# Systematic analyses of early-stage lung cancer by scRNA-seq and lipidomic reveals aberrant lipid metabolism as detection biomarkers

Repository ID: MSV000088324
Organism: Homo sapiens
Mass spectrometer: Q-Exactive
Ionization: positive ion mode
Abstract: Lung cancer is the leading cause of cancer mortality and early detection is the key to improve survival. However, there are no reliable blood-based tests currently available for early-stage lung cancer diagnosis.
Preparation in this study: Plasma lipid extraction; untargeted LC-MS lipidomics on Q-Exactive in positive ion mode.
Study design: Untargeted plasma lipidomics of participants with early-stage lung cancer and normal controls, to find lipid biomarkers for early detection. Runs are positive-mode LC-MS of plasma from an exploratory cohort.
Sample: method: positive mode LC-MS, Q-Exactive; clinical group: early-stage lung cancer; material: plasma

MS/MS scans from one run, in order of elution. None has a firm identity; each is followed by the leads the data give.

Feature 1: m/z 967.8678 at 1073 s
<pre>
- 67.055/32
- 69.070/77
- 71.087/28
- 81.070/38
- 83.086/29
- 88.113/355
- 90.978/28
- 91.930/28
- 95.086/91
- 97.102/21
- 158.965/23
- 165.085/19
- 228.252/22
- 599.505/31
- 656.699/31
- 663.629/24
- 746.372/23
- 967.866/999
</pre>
The ion is C61H116NaO6+. Another ion of the same compound would help confirm this.

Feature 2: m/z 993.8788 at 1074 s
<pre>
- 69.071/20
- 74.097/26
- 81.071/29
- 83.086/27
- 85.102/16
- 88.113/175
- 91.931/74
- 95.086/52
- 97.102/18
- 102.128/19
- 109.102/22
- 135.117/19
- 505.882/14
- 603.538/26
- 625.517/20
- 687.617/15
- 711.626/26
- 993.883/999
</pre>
The ion is C63H118NaO6+. Another ion of the same compound would help confirm this.

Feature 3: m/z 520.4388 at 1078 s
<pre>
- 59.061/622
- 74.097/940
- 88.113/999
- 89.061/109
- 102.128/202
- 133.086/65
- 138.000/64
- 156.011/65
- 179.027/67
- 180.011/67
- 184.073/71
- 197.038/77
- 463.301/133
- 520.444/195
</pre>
By mass alone: 102.128 C6H16N+, 89.061 C4H9O2+, 88.113 C5H14N+, 74.097 C4H12N+, 59.061 C2H7N2+.
